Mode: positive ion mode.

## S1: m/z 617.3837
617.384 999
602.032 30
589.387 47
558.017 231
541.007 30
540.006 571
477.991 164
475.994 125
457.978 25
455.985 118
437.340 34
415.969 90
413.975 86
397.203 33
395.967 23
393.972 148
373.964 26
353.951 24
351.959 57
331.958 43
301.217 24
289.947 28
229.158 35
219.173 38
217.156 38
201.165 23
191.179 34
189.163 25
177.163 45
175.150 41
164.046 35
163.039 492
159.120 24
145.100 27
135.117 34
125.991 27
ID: Fragments: 229.158 C16H21O+, 163.039 C9H7O3+, 135.117 C10H15+. Best ion formula, uncertain: C39H53O6+. It comes off at 8.4 min.

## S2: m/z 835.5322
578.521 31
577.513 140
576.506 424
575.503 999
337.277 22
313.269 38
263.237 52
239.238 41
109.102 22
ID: Main product ions: 575.503 C37H67O4+, 263.237 C18H31O+, 239.238 C16H31O+. Tentatively the lipid PI 34:2 (C43H79O13P, [M+H]+). It comes off at 8.7 min.

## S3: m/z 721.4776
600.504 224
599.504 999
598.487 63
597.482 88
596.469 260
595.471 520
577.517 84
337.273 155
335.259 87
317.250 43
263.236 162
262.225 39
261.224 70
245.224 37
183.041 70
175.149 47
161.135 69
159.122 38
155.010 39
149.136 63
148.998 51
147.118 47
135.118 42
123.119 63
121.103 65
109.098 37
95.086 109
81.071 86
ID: Assigned ions: 599.504 C37H68NaO4+, 337.273 C21H37O3+, 335.259 C21H35O3+, 148.998 C2H7NaO4P+, 95.086 C7H11+, 81.071 C6H9+. C39H71NaO8P+; most likely C39H71O8P as [M+Na]+. No structure assigned. It comes off at 9.1 min.
Possible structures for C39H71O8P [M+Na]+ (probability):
CCC=CCC=CCC=CCCCCCCCC(=O)OC(COC(=O)CCCCCCCCCCCCCCC)COP(=O)(O)OCC 0.30
CCCCCC=CCCCCCCCC(=O)OCC(COP(=O)(O)OCC)OC(=O)CCCCCCCC=CCC=CCCCCCC 0.05
CCC=CCC=CCC=CCCCCCCCCCC(=O)OC(COC(=O)CCCCCCCCCCCCC)COP(=O)(O)OCC 0.04
something else 0.61

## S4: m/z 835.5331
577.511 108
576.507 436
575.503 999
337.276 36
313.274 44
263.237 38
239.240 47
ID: Tentatively the lipid PI 34:2 (C43H79O13P, [M+H]+). It comes off at 9.2 min.

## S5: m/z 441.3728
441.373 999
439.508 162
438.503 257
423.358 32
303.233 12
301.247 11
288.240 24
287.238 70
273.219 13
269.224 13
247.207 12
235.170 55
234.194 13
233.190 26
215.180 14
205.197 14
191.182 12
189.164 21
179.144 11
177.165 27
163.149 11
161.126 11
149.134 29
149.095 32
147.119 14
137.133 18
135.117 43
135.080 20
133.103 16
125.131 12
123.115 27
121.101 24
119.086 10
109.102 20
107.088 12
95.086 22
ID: Peaks explained: 287.238 C20H31O+, 235.170 C15H23O2+, 233.190 C16H25O+, 177.165 C13H21+, 149.095 C10H13O+, 135.117 C10H15+. Composition C30H49O2+; not identified further. It comes off at 9.5 min.

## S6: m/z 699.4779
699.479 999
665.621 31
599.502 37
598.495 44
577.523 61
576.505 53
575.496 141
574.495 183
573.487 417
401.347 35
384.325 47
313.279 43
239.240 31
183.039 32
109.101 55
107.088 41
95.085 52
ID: Small ions: 109.101 C8H13+, 95.085 C7H11+. It comes off at 9.6 min.

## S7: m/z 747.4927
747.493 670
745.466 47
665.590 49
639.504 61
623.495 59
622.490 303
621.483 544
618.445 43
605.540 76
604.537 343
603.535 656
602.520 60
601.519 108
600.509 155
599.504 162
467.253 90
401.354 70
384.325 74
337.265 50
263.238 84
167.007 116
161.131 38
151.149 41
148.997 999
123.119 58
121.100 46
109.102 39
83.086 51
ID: Main product ions: 603.535 C39H71O4+, 467.253 C23H41NaO6P+, 263.238 C18H31O+, 148.997 C2H7NaO4P+. C41H73NaO8P+; most likely C41H73O8P as [M+Na]+. No structure assigned. It comes off at 9.6 min.
Possible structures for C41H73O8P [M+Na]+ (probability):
CCCCCC=CCC=CCCCCCCCC(=O)OCC(COP(=O)(O)OCC)OC(=O)CCCCCCCC=CCC=CCCCCC 0.30
CCCC=CCC=CCCCCCCCC(=O)OCC(COP(=O)(O)OCC)OC(=O)CCCCCCCCCC=CCC=CCCCCC 0.12
CCC=CCC=CCC=CCC=CCCC(=O)OC(COC(=O)CCCCCCCCCCCCCCCCCCC)COP(=O)(O)OCC 0.05
CCCCC=CCC=CCCCCCCCC(=O)OCC(COP(=O)(O)OCC)OC(=O)CCCCCCCC=CCC=CCCCCCC 0.04
something else 0.49

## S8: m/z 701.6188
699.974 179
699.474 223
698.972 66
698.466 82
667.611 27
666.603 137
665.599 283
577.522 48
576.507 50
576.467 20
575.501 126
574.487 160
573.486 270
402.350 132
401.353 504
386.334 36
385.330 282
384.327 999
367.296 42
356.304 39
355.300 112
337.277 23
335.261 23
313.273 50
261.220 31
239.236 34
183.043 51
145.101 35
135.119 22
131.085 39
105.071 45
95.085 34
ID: Best ion formula, uncertain: C44H81N2O4+. It comes off at 9.6 min.
Possible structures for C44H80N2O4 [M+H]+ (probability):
CCCCCCC(O)CCCCCCCCCCC(=O)NCc1cccc(CNC(=O)CCCCCCCCCCC(O)CCCCCC)c1 0.14
CCCCCCC(O)CCCCCCCCCCC(=O)NCc1ccc(CNC(=O)CCCCCCCCCCC(O)CCCCCC)cc1 0.08
something else 0.78

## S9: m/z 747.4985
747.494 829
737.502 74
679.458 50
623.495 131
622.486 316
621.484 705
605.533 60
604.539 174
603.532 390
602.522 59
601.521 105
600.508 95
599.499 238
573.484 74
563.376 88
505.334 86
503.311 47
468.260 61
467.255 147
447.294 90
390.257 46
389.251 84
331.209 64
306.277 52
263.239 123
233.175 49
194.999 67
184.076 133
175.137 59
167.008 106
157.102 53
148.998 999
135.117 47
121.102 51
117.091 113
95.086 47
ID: Main product ions: 601.521 C39H69O4+, 599.499 C37H68NaO4+, 573.484 C35H66NaO4+, 167.008 C2H9NaO5P+, 148.998 C2H7NaO4P+, 117.091 C6H13O2+. C41H73NaO8P+; most likely C41H73O8P as [M+Na]+. No structure assigned. It comes off at 9.9 min.
Possible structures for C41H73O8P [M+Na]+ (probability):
CCCCCC=CCC=CCCCCCCCC(=O)OCC(COP(=O)(O)OCC)OC(=O)CCCCCCCC=CCC=CCCCCC 0.30
CCCC=CCC=CCCCCCCCC(=O)OCC(COP(=O)(O)OCC)OC(=O)CCCCCCCCCC=CCC=CCCCCC 0.12
CCC=CCC=CCC=CCC=CCCC(=O)OC(COC(=O)CCCCCCCCCCCCCCCCCCC)COP(=O)(O)OCC 0.05
CCCCC=CCC=CCCCCCCCC(=O)OCC(COP(=O)(O)OCC)OC(=O)CCCCCCCC=CCC=CCCCCCC 0.04
something else 0.49

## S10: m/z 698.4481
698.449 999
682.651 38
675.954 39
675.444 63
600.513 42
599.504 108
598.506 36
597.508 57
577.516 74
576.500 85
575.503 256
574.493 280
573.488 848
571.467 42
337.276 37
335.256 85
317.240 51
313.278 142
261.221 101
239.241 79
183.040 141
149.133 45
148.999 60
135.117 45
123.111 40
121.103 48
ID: Small ions: 149.133 C11H17+, 135.117 C10H15+. It comes off at 10.0 min.

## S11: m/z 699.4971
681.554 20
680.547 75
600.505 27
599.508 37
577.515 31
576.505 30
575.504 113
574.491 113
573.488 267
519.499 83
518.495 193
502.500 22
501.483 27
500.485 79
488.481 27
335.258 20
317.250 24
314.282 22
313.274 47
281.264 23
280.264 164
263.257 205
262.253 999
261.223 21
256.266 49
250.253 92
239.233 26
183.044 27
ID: Best ion formula, uncertain: C39H72O8P+. This ion alone may not settle the call. Some main peaks are unassigned, so the spectrum may be mixed. It comes off at 10.1 min.

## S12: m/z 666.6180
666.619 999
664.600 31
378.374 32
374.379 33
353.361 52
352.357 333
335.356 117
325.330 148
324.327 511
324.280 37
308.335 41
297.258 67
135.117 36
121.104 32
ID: Tentative formulas, best first: C45H80NO2+ 0.84. Under C45H80NO2+: main product ions: 378.374 C25H48NO+, 374.379 C26H48N+, 352.357 C23H46NO+, 324.327 C21H42NO+, 297.258 C22H33+, 135.117 C10H15+. It comes off at 10.4 min.

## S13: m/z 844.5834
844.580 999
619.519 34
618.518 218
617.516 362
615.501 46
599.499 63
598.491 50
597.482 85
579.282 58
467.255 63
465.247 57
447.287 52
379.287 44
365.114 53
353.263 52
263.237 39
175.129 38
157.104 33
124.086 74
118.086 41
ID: Small ions: 124.086 C6H10N3+, 118.086 C5H12NO2+. It comes off at 10.6 min.

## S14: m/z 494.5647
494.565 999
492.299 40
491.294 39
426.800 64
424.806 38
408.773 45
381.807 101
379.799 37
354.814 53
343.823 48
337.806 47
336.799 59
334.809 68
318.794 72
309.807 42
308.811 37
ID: Likely inorganic or metal-containing ion. It comes off at 10.9 min.

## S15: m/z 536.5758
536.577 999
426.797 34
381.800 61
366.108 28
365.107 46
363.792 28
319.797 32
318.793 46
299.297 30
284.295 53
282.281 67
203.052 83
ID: Best ion formula, uncertain: C36H74NO+. A better scan would help confirm this. It comes off at 11.8 min.

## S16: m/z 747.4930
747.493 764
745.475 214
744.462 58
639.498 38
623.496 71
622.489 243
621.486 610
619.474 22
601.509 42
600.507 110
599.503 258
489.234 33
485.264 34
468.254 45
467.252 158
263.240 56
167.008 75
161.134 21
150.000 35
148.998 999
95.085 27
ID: [M+Na]+ of C41H73O8P; a weak lead is CCCCCC=CCC=CCCCCCCCC(=O)OCC(COP(=O)(O)OCC)OC(=O)CCCCCCCC=CCC=CCCCCC or something close to it. It comes off at 12.4 min.
Possible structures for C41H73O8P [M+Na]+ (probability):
CCCCCC=CCC=CCCCCCCCC(=O)OCC(COP(=O)(O)OCC)OC(=O)CCCCCCCC=CCC=CCCCCC 0.52
CCCC=CCC=CCCCCCCCC(=O)OCC(COP(=O)(O)OCC)OC(=O)CCCCCCCCCC=CCC=CCCCCC 0.07
CCCCC=CCC=CCCCCCCCC(=O)OCC(COP(=O)(O)OCC)OC(=O)CCCCCCCC=CCC=CCCCCCC 0.03
something else 0.38

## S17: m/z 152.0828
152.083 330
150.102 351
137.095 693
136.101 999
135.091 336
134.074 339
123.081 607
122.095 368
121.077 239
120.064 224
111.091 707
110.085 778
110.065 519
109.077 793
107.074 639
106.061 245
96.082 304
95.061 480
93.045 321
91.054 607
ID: Losses from the precursor: HNCO to 109.077. Small ions: 123.081 C8H11O+, 109.077 C6H9N2+, 95.061 C5H7N2+, 93.045 C5H5N2+, 91.054 C7H7+. Often a marker: 91.054 (benzyl or tropylium); isomers are possible. It comes off at 13.1 min.

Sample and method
Source given for the study: food metagenome
Instrument: maXis
Preparation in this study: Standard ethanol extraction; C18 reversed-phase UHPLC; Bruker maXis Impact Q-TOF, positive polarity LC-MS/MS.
This injection: extract: ethanol; method: C18 RP-UHPLC, positive mode LC-MS/MS, Bruker maXis Impact; material: raspberry
Data set: GFOP - Food - Plate2 fruit vegetable
Tags: Global FoodOmics, GFOP, Food, fruit, vegetable, microbiome
